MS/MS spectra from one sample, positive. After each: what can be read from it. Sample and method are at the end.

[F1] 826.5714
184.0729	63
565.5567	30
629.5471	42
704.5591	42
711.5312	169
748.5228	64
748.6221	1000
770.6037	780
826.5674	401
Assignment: Ion formula probably C44H86KNO8P+. This ion alone may not settle the call. Retention time: 7.5 min.

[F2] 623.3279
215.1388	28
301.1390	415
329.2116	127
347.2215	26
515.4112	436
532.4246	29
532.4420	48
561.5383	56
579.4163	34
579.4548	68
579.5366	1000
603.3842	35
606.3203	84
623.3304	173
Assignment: Ion formula probably C33H53O7P2+. This ion alone may not settle the call. Much of the strong signal is not assigned to this ion. Retention time: 7.3 min.

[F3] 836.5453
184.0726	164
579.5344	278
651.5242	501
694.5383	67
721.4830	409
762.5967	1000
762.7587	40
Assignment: Ion formula probably C46H79NO10P+. Class: Glycerophospholipids. Retention time: 9.9 min.
Fragment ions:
- 184.0726 C5H15NO4P+
- 579.5344 C37H71O4+

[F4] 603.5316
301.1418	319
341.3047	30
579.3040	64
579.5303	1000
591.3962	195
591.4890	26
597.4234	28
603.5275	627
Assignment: Tentative formulas, best first: C39H71O4+ (score 0.15, explains 50%). Retention time: 8.4 min.

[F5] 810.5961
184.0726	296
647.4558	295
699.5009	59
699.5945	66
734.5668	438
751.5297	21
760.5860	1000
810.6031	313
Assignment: C46H85NO8P+; most likely C46H84NO8P as [M+H]+. No structure assigned. This scan alone may not settle the call. Retention time: 9.0 min.
Fragment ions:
- 184.0726 C5H15NO4P+
- 699.5945 C45H79O5+
- 734.5668 C40H81NO8P+ (loss of C6H4)
- 760.5860 C42H83NO8P+ (loss of C4H2)
- 810.6031 C46H85NO8P+ precursor

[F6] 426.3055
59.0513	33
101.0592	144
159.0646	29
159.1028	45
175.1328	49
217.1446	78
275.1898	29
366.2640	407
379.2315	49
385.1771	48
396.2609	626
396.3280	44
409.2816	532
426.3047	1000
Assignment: Unassigned. Retention time: 11.4 min.

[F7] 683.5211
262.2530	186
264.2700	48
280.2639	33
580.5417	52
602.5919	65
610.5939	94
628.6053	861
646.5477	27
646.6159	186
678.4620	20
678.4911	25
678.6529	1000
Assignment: Ion formula probably C38H71N2O8+. Much of the strong signal is not assigned to this ion. Retention time: 8.1 min.

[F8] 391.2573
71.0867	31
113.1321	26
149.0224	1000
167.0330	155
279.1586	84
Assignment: Tentative formulas, best first: C22H35N2O4+ (score 0.24, explains 87%). Retention time: 12.0 min.

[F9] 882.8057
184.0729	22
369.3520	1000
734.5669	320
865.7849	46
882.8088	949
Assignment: A weak lead: CE 34:6, C61H100O2, [M+NH4]+. Retention time: 12.3 min.
Fragment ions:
- 369.3520 C27H45+
- 882.8088 C61H104NO2+ precursor

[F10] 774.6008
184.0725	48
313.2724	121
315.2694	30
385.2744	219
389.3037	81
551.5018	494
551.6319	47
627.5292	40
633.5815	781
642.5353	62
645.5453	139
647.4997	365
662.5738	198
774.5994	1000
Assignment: Ion formula probably C43H85NO8P+. Class: Glycerophospholipids. Retention time: 7.9 min.
Fragment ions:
- 184.0725 C5H15NO4P+
- 313.2724 C19H37O3+
- 385.2744 C25H37O3+
- 389.3037 C25H41O3+
- 551.5018 C35H67O4+
- 633.5815 C41H77O4+
- 645.5453 C41H73O5+
- 647.4997 C36H72O7P+
- 662.5738 C41H76NO5+
- 774.5994 C43H85NO8P+ precursor

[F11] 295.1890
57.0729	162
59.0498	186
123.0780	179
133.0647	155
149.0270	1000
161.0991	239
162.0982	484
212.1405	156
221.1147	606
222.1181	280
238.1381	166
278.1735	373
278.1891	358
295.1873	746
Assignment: By mass alone: 59.0498 C3H7O+. Retention time: 11.0 min.

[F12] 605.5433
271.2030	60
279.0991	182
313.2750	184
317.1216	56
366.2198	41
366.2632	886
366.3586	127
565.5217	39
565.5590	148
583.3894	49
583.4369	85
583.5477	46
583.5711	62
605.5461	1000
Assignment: Ion formula probably C37H74NaO4+. This ion alone may not settle the call. Retention time: 8.8 min.

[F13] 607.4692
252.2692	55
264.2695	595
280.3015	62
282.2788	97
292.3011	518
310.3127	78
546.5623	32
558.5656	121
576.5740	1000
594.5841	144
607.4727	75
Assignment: Composition C35H68KO5+; not identified further. This ion alone may not settle the call. Much of the strong signal is not assigned to this ion. Retention time: 7.9 min.

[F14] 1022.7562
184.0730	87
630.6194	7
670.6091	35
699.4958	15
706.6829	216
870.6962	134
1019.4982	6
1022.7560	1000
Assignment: Ion formula probably C62H105NO8P+. Retention time: 8.4 min.
Fragment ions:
- 184.0730 C5H15NO4P+
- 706.6829 C49H88NO+
- 1022.7560 C62H105NO8P+ precursor

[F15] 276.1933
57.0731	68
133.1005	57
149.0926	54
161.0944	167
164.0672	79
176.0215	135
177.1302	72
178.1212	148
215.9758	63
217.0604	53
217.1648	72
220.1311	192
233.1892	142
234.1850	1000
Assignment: Neutral losses: C4H8 to 220.1311. By mass alone: 133.1005 C10H13+. Retention time: 11.2 min.

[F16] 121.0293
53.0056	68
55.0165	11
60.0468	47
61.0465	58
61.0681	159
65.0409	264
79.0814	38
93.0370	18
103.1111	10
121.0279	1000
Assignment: Ion formula probably C7H5O2+. The call may need more than this one scan. Retention time: 9.9 min.

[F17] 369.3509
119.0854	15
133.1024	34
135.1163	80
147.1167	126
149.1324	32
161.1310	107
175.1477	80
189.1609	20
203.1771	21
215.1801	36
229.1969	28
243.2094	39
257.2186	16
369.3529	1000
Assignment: Tentatively Cholesterol, CC(C)CCCC(C)C1CCC2C3CC=C4CC(O)CCC4(C)C3CCC12C or a related isomer (C27H46O, [M+H-H2O]+). Retention time: 12.9 min.
Ranked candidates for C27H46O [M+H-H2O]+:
- Cholesterol, CC(C)CCCC(C)C1CCC2C3CC=C4CC(O)CCC4(C)C3CCC12C 29%
- something else 71%
Fragment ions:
- 119.0854 C9H11+
- 135.1163 C10H15+
- 147.1167 C11H15+
- 149.1324 C11H17+
- 175.1477 C13H19+
- 215.1801 C16H23+
- 243.2094 C18H27+
- 369.3529 C27H45+ precursor

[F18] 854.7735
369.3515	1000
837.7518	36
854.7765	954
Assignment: A weak lead: CE 32:6, C59H96O2, [M+NH4]+. Retention time: 11.9 min.
Fragment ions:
- 369.3515 C27H45+
- 854.7765 C59H100NO2+ precursor

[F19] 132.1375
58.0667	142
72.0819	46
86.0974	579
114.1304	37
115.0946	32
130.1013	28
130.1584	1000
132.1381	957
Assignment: Ion formula probably C7H18NO+. This scan alone may not settle the call. Retention time: 9.9 min.

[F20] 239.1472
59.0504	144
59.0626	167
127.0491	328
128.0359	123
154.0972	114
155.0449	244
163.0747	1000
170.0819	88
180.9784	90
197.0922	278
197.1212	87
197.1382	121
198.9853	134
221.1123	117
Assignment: Unknown. Retention time: 11.3 min.

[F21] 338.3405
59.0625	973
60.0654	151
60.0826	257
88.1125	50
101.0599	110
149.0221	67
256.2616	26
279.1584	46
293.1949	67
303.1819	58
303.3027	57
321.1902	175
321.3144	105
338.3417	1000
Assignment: Neutral losses: NH3 to 321.3144. By mass alone: 101.0599 C5H9O2+, 88.1125 C5H14N+. Retention time: 9.8 min.

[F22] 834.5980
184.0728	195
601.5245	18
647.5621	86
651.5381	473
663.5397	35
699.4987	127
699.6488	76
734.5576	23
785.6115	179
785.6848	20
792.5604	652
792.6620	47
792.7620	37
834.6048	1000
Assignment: C48H85NO8P+; most likely C48H84NO8P as [M+H]+. No structure assigned. This scan alone may not settle the call. Retention time: 8.8 min.
Fragment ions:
- 184.0728 C5H15NO4P+
- 647.5621 C41H75O5+
- 699.6488 C46H85NO3+•
- 792.5604 C46H81O8P+•
- 834.6048 C48H85NO8P+ precursor

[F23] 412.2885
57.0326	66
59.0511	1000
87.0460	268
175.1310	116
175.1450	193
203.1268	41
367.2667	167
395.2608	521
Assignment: Neutral losses: NH3 to 395.2608, CH3NO to 367.2667. By mass alone: 57.0326 C3H5O+. Retention time: 7.4 min.

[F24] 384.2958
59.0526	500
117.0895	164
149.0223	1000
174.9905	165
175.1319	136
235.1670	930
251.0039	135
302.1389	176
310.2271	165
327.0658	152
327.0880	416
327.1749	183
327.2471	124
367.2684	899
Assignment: Neutral losses: NH3 to 367.2684. Retention time: 7.8 min.

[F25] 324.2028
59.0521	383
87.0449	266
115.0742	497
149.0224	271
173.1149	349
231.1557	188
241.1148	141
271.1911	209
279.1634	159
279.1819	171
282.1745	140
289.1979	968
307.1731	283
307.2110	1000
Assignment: Ion formula probably C14H30NO7+. The call may need more than this one scan. Retention time: 12.4 min.

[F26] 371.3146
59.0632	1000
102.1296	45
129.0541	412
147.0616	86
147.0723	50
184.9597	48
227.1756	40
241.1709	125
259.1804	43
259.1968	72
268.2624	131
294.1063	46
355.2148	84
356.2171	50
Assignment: Ion formula probably C22H43O4+. The call may need more than this one scan. Retention time: 9.6 min.

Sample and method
Sample origin: Mus musculus
Method: QTOF positive mode
Sex: female
Material: retinal tissue
Genotype: ABCA1/ABCG1 double knockout, macrophage specific (LysM Cre)
Time: 1 year old
Title: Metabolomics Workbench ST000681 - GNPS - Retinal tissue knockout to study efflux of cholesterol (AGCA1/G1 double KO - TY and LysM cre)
